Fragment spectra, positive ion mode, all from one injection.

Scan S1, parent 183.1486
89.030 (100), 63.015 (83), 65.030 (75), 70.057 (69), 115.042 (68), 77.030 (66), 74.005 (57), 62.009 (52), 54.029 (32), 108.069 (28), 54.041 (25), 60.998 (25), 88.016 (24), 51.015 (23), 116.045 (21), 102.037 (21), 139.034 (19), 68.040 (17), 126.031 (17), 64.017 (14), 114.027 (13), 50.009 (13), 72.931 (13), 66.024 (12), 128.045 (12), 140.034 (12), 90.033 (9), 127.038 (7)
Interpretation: Ion formula probably C10H19N2O+. A better scan would help confirm this. Much of the strong signal is not assigned to this ion. It comes off at 1.1 min.

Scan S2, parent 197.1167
91.054 (100, C7H7+ loss of C4H10O3), 51.023 (97, C4H3+ loss of C7H14O3), 77.039 (89, C6H5+ loss of C5H12O3), 65.038 (40, C5H5+ loss of C6H12O3), 53.037 (29, C4H5+ loss of C7H12O3), 55.053 (21, C4H7+ loss of C7H10O3), 128.062 (20), 89.037 (19, C7H5+ loss of C4H12O3), 66.042 (17), 72.934 (16), 115.056 (15), 67.054 (14, C5H7+ loss of C6H10O3), 50.012 (12), 103.050 (11), 83.070 (11), 127.050 (11), 80.053 (11), 55.017 (9, C3H3O+ loss of C8H14O2), 79.047 (9), 167.068 (8, C9H11O3+ loss of C2H6)
Interpretation: C11H17O3+; most likely C11H16O3 as [M+H]+. No structure assigned. It comes off at 1.4 min.

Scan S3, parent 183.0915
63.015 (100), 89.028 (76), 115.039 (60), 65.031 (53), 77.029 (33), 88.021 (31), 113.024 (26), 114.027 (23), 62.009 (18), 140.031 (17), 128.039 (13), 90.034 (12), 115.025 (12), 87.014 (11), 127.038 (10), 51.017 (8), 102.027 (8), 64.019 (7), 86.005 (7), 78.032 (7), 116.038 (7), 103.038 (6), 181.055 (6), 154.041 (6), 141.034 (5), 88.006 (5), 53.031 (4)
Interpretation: Ion formula probably C12H11N2+. A better scan would help confirm this. Much of the strong signal is not assigned to this ion. It comes off at 1.1 min.

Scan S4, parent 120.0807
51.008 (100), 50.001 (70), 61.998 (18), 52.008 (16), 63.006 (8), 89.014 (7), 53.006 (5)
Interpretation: Ion formula C8H10N+; adduct and structure open. A better scan would help confirm this. Much of the strong signal is not assigned to this ion. It comes off at 1.3 min.

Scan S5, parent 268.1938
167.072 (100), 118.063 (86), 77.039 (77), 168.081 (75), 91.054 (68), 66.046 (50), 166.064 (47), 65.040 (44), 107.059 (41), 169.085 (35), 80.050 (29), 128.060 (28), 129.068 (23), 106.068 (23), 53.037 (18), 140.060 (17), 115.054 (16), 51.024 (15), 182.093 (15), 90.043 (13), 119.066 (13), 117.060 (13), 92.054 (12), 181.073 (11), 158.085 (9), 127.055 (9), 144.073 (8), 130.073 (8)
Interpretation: By mass alone: 51.024 C4H3+. It comes off at 1.8 min.

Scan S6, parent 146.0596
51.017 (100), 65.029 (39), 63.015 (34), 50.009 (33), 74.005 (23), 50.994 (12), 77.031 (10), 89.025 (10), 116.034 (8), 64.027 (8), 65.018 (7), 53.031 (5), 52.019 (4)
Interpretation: Ion formula C9H8NO+; adduct and structure open. Much of the strong signal is not assigned to this ion. It comes off at 1.0 min.

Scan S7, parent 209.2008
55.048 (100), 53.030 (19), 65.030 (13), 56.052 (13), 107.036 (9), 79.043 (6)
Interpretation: Ion formula probably C13H25N2+. A better scan would help confirm this. Much of the strong signal is not assigned to this ion. It comes off at 1.5 min.

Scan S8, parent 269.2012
80.049 (100, C5H6N+ loss of C13H19N), 107.059 (65, C6H7N2+ loss of C12H18), 93.055 (19), 53.038 (16, C4H5+), 167.072 (13), 66.044 (13), 81.052 (12), 182.082 (7), 91.042 (5), 77.038 (5, C6H5+ phenyl), 108.065 (5), 65.039 (5, C5H5+), 115.052 (4), 92.049 (4, C6H6N+ loss of C12H19N), 130.064 (4, C9H8N+ loss of C9H17N), 166.064 (4)
Interpretation: [M+H]+ of C18H24N2, probably 6PPD, CC(C)CC(C)Nc1ccc(Nc2ccccc2)cc1. Likely class: Organonitrogen compounds. It comes off at 1.8 min.
Possible structures for C18H24N2 [M+H]+ (probability): 89% 6PPD, CC(C)CC(C)Nc1ccc(Nc2ccccc2)cc1 | 4% 4-N-hexan-2-yl-1-N-phenylbenzene-1,4-diamine, CCCCC(C)Nc1ccc(Nc2ccccc2)cc1 | 7% other

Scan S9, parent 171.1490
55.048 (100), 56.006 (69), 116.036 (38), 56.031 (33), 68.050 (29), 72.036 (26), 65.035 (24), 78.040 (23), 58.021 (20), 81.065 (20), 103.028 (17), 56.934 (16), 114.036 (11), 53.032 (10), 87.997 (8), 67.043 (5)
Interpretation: Ion formula C9H19N2O+; adduct and structure open. A better scan would help confirm this. Much of the strong signal is not assigned to this ion. It comes off at 1.5 min.

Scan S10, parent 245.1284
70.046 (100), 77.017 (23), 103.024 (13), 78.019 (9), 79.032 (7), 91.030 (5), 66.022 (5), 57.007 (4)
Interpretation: Ion formula probably C14H17N2O2+. A better scan would help confirm this. Much of the strong signal is not assigned to this ion. It comes off at 1.3 min.

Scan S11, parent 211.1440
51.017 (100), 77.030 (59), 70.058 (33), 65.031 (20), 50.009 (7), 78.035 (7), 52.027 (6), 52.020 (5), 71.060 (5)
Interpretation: Ion formula probably C11H19N2O2+. A better scan would help confirm this. Much of the strong signal is not assigned to this ion. It comes off at 1.1 min.

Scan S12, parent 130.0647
51.009 (100), 50.001 (41, C3N+ loss of C6H8), 77.015 (15), 52.010 (12), 89.010 (10), 75.002 (8), 63.004 (8), 73.995 (8), 61.997 (7)
Interpretation: [M+H]+ of C9H7N, probably Quinoline, c1ccc2ncccc2c1. It comes off at 1.2 min.
Possible structures for C9H7N [M+H]+ (probability): 74% Quinoline, c1ccc2ncccc2c1 | 6% Isoquinoline, c1ccc2cnccc2c1 | 20% other

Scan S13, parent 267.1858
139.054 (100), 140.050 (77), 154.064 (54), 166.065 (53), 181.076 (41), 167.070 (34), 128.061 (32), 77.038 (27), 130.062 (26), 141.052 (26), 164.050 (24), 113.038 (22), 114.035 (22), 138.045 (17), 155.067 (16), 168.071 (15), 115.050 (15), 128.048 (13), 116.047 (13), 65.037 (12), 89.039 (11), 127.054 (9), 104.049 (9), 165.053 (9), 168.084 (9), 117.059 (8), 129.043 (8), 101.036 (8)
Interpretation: Likely calcium adduct ion: CaC14H29NO+. It comes off at 1.7 min.

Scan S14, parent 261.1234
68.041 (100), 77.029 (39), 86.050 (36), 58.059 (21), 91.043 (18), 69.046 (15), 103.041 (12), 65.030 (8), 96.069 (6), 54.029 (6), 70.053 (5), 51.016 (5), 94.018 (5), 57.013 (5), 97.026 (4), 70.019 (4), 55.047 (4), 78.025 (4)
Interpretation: Ion formula probably C14H17N2O3+. A better scan would help confirm this. Much of the strong signal is not assigned to this ion. It comes off at 1.0 min.

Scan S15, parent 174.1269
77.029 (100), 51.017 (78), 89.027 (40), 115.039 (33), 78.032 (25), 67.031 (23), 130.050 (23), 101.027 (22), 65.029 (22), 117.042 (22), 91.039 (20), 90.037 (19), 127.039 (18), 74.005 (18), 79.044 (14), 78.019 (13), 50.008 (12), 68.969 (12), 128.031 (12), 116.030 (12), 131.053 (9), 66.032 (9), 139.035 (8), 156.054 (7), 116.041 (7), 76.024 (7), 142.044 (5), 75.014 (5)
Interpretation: Ion formula probably C12H16N+. Much of the strong signal is not assigned to this ion. It comes off at 1.3 min.

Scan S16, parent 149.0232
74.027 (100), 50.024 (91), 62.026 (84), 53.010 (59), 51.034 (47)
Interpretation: Ion formula probably C8H5O3+. Much of the strong signal is not assigned to this ion. It comes off at 2.0 min.

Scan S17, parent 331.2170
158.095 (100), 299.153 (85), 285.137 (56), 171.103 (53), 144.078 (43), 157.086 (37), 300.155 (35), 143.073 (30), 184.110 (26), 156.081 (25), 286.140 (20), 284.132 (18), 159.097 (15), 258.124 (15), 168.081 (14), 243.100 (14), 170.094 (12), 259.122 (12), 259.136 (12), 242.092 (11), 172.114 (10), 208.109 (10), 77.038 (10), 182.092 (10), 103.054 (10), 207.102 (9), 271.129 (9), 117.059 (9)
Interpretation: [M]+ of C23H27N2; best candidate, uncertain: CN1C(=CC2=[N+](C)c3ccccc3C2(C)C)C(C)(C)c2ccccc21. Much of the strong signal is not assigned to this ion. It comes off at 1.7 min.

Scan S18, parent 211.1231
51.022 (100, C4H3+ loss of C10H12N2), 167.072 (78), 77.038 (66, C6H5+ loss of C8H10N2), 65.038 (66, C5H5+ loss of C9H10N2), 140.051 (44), 166.064 (42, C12H8N+ loss of C2H7N), 91.054 (30, C7H7+ loss of C7H8N2), 139.054 (26, C11H7+ loss of C3H8N2), 66.046 (23), 92.057 (21), 75.021 (19), 89.038 (19, C7H5+ loss of C7H10N2), 141.054 (15), 115.055 (14, C9H7+ loss of C5H8N2), 64.029 (13), 119.067 (13), 116.056 (12), 113.039 (12, C9H5+ loss of C5H10N2), 93.056 (11), 154.067 (11), 142.070 (10), 103.056 (10), 54.032 (10), 114.032 (9), 76.029 (9), 118.054 (8), 101.035 (8), 117.061 (6)
Interpretation: C14H15N2+; most likely C14H14N2 as [M+H]+. No structure assigned. It comes off at 1.8 min.
Possible structures for C14H14N2 [M+H]+ (probability): 7% N,N-diphenylaziridin-1-amine, c1ccc(N(c2ccccc2)N2CC2)cc1 | 5% 2-ethenyl-1,1-diphenylhydrazine, C=CNN(c1ccccc1)c1ccccc1 | 88% other

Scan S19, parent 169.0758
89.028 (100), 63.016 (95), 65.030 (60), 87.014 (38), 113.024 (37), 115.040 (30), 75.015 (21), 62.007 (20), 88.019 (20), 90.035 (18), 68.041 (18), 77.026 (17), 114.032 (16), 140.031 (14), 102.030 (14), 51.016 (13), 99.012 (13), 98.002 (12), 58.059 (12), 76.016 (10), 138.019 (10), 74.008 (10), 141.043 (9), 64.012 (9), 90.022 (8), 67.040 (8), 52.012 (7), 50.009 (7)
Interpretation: Ion formula C11H9N2+; adduct and structure open. A better scan would help confirm this. Much of the strong signal is not assigned to this ion. It comes off at 1.1 min.

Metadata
Organism: Antarctic bacteria
MS platform: Agilent QTOF
Treatment: lipopolysaccharide (LPS)
Medium: CGA
Study: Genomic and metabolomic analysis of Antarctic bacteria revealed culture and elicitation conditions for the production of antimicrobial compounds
